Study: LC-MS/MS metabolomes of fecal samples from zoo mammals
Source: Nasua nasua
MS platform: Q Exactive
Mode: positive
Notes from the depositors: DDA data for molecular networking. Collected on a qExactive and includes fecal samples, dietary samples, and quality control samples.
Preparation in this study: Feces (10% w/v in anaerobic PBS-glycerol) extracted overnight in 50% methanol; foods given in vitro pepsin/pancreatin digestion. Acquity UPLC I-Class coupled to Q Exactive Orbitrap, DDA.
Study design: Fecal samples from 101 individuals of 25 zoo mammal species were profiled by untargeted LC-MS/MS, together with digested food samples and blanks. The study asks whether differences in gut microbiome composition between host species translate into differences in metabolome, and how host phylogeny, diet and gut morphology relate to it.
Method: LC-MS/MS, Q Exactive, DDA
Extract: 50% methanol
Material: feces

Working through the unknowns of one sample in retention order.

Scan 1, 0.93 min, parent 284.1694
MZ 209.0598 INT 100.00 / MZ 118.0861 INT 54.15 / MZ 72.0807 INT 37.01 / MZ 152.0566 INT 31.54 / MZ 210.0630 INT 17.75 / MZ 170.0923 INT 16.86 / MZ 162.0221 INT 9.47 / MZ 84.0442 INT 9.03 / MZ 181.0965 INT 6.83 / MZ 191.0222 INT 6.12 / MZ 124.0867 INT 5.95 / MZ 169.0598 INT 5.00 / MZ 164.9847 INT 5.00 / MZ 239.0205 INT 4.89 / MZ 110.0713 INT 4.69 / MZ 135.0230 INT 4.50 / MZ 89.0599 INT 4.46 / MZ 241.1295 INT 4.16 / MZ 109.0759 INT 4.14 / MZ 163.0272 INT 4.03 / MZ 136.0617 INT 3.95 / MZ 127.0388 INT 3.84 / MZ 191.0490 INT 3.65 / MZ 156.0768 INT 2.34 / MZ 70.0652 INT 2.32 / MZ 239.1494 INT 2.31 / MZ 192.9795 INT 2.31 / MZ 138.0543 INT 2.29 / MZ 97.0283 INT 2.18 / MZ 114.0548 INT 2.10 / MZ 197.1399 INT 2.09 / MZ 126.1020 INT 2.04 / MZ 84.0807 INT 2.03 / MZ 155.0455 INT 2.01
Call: Ion formula probably C11H26NO7+. The call may need more than this one scan.

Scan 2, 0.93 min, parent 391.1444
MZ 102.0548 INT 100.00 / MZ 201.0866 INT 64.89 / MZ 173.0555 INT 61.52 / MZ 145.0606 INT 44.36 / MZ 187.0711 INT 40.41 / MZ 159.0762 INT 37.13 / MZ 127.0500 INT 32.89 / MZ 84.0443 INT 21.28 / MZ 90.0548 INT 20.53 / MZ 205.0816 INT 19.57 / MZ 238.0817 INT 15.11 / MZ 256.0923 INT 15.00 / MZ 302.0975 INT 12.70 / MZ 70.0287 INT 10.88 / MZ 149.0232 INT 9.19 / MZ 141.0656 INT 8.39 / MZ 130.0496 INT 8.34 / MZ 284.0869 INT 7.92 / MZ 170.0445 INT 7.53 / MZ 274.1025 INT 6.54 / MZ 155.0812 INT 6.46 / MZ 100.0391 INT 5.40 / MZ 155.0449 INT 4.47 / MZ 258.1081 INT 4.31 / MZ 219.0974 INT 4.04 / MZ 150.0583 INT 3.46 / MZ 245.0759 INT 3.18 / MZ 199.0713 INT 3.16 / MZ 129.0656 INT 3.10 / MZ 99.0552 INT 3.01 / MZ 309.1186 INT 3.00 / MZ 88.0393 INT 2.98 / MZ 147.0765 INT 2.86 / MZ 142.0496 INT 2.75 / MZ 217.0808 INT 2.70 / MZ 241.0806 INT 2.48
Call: Likely formula C14H22N4O9 ([M+H]+, ion C14H23N4O9+).
Structure candidates for C14H22N4O9 [M+H]+, most likely first: CC(NC(=O)C(CCC(=O)O)NC(=O)CNC(=O)C(N)CC(=O)O)C(=O)O 28%; CC(NC(=O)C(CCC(=O)O)NC(=O)C(CC(=O)O)NC(=O)CN)C(=O)O (in silico) 5%; none of these 67%

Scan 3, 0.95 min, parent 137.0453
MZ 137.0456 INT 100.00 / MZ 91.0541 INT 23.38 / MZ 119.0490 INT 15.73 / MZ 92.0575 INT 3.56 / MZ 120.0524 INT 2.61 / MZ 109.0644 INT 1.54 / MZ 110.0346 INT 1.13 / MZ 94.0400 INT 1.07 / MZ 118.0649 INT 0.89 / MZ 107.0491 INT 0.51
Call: The ion is C5H5N4O+.

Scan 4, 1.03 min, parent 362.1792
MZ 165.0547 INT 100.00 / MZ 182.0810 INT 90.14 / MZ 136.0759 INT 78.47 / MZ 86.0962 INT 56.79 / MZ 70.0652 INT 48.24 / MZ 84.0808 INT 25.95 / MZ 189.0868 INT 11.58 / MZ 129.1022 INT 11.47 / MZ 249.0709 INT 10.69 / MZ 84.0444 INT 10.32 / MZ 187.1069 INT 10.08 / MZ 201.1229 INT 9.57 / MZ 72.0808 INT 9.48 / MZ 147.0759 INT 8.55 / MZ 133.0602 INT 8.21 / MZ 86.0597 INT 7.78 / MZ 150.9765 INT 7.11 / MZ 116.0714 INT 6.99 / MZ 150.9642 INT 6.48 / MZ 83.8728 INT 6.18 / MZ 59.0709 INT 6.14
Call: Small ions: 136.0759 C8H10NO+, 129.1022 C6H13N2O+, 86.0962 C5H12N+, 84.0808 C5H10N+, 70.0652 C4H8N+. Often a marker: 136.0759 (tyrosine immonium), 86.0962 (leucine or isoleucine immonium), 84.0808 (lysine or pipecolate immonium); isomers are possible. No formula scored well. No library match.

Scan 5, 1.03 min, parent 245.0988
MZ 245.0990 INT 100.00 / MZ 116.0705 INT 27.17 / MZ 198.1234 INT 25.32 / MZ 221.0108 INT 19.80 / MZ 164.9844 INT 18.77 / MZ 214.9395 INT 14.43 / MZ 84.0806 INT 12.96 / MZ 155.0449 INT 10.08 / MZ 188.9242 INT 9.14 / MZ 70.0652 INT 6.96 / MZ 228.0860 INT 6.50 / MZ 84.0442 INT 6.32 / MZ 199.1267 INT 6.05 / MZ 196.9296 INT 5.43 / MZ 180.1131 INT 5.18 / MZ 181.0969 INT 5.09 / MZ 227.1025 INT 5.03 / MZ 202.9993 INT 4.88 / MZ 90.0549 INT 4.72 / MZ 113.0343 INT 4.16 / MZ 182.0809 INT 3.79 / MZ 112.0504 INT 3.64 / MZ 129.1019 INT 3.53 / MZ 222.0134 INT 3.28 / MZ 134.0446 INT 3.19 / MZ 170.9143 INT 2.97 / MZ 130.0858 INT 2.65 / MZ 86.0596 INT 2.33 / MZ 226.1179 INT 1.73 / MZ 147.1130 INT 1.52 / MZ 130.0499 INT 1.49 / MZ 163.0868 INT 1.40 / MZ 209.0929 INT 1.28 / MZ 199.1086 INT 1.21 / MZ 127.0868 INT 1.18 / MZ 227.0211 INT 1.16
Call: Small ions: 129.1019 C6H13N2O+, 113.0343 C4H5N2O2+, 112.0504 C4H6N3O+, 84.0806 C5H10N+, 84.0442 C4H6NO+. Often a marker: 84.0806 (lysine or pipecolate immonium), 84.0442 (glutamate or glutamine fragment); isomers are possible. No formula scored well. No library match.

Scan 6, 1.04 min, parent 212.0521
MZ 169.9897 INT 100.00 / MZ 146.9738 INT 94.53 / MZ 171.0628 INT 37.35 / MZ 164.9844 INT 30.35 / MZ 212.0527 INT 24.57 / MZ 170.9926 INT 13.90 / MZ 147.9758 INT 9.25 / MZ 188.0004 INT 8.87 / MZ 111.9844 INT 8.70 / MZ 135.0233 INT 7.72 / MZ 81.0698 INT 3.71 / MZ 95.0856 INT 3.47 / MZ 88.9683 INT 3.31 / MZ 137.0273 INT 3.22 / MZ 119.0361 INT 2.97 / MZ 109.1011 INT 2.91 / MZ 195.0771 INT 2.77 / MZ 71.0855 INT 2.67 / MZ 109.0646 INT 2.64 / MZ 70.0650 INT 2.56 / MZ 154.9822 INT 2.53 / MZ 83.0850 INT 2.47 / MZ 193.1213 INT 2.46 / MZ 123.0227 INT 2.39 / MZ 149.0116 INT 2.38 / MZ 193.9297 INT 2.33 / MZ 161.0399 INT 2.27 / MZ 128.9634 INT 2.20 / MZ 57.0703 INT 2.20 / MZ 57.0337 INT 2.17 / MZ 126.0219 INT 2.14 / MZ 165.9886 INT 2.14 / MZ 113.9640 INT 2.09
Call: The ion is C7H11NNaO5+. Another ion of the same compound would help confirm this. Much of the strong signal is not assigned to this ion.

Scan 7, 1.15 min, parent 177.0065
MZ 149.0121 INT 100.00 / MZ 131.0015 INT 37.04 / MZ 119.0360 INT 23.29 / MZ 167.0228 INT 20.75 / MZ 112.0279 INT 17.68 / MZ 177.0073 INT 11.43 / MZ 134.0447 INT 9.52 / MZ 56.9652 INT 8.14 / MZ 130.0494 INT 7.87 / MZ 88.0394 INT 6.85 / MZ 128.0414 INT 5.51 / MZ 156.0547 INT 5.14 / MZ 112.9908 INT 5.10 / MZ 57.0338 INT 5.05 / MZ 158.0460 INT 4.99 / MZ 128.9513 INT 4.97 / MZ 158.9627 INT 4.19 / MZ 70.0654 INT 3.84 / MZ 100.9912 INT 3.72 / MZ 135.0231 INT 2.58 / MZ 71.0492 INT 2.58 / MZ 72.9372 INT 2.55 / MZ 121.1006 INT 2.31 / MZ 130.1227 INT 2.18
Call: Reads as metal adduct ion.

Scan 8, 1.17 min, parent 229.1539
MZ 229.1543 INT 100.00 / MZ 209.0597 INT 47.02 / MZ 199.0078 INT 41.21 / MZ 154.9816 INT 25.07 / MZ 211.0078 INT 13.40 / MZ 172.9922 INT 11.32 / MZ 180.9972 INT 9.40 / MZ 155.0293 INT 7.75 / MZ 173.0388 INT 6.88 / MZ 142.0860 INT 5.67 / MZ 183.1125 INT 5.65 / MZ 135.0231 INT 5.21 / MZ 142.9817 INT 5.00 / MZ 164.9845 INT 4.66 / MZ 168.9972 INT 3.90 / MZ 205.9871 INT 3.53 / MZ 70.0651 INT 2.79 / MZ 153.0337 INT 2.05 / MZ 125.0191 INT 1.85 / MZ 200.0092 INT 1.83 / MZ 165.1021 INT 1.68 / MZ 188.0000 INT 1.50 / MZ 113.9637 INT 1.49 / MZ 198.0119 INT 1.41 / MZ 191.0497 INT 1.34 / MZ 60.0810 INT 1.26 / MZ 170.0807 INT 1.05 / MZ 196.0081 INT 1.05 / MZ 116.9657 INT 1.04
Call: Mass differences fit C2H6O to 183.1125. The ion is C11H21N2O3+. This scan alone may not settle the call. Much of the strong signal is not assigned to this ion.

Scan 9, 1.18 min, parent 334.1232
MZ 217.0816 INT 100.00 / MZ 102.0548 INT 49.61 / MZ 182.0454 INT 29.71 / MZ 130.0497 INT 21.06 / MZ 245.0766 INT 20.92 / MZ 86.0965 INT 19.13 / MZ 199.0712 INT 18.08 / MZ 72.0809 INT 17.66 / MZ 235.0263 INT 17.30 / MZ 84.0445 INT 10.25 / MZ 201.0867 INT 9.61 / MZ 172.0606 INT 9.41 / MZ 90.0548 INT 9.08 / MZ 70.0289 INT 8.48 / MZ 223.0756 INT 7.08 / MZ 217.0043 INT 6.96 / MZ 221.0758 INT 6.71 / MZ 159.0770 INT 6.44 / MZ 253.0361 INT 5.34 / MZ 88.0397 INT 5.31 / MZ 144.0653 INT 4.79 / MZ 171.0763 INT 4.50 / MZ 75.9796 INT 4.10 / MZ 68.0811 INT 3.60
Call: Tentatively Asp-Glu-Ala, CC(NC(=O)C(CCC(=O)O)NC(=O)C(N)CC(=O)O)C(=O)O or a related isomer (C12H19N3O8, [M+H]+).

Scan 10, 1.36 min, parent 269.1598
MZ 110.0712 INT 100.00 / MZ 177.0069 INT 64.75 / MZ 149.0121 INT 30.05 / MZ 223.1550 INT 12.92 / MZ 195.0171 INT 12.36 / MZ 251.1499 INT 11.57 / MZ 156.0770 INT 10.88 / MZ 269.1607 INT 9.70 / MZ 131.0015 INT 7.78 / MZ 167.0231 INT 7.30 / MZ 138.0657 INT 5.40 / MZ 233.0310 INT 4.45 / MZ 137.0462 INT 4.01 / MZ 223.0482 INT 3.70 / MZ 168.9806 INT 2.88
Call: Mass differences fit H2O to 251.1499, CH2O2 to 223.1550. Tentatively Histidinyl-Isoleucine, CCC(C)C(NC(=O)C(N)Cc1c[nH]cn1)C(=O)O or a related isomer (C12H20N4O3, [M+H]+).

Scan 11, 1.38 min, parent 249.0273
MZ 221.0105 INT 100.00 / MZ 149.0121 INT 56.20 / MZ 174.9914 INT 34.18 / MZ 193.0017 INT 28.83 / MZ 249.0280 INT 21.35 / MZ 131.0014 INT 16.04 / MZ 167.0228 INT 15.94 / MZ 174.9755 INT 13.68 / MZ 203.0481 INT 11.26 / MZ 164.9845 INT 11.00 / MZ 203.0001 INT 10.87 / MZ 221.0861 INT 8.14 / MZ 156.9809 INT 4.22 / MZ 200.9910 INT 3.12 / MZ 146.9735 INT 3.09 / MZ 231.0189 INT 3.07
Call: Reads as metal adduct ion.

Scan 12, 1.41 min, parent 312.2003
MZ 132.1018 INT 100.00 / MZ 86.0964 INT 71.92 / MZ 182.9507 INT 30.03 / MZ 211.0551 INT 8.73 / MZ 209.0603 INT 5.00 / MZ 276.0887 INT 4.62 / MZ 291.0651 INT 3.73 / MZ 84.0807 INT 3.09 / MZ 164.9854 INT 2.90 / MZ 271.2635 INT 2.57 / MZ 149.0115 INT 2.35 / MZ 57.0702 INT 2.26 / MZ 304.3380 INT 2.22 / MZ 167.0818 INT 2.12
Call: Small ions: 132.1018 C6H14NO2+, 86.0964 C5H12N+. Often a marker: 86.0964 (leucine or isoleucine immonium); isomers are possible. No formula scored well. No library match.

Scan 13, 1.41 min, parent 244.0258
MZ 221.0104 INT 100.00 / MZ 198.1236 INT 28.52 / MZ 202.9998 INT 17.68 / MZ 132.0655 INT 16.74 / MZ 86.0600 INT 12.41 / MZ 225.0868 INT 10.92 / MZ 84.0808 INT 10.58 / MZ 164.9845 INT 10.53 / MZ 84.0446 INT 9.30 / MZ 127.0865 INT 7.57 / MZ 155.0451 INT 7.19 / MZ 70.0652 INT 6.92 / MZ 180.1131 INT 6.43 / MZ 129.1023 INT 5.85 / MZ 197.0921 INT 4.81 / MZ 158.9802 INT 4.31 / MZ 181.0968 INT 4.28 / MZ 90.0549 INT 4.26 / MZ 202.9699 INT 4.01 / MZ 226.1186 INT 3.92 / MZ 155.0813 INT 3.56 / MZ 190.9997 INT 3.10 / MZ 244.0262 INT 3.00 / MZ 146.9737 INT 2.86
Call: Small ions: 86.0600 C4H8NO+, 84.0446 C4H6NO+, 70.0652 C4H8N+. No formula scored well. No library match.

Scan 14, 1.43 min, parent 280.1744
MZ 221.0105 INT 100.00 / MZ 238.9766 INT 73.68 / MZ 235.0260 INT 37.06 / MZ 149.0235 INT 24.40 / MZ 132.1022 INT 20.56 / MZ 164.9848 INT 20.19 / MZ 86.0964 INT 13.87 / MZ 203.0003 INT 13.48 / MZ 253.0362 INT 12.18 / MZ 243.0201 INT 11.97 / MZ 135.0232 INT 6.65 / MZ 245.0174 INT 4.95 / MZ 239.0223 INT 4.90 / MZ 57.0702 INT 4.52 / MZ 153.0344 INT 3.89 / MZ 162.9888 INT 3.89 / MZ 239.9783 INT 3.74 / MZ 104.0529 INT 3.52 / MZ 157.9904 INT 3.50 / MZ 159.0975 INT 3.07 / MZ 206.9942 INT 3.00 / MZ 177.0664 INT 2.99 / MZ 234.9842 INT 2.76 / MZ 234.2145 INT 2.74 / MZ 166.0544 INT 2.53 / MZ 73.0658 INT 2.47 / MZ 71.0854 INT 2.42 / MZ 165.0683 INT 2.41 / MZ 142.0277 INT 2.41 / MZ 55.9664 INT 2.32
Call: Small ions: 132.1022 C6H14NO2+, 86.0964 C5H12N+. No formula scored well. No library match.

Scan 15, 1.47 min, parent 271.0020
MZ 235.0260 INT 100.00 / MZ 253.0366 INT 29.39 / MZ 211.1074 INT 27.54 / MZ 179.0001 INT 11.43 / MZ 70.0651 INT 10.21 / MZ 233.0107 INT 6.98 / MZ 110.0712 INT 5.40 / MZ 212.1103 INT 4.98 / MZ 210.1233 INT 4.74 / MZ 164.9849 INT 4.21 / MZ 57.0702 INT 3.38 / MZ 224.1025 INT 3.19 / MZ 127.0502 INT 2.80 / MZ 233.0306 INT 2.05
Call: Mass differences fit HCl to 235.0260. Small ions: 70.0651 C4H8N+. Tentative formulas, best first: C11H9Cl2N2O2+ 0.55. The first would be C11H8Cl2N2O2 as [M+H]+. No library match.
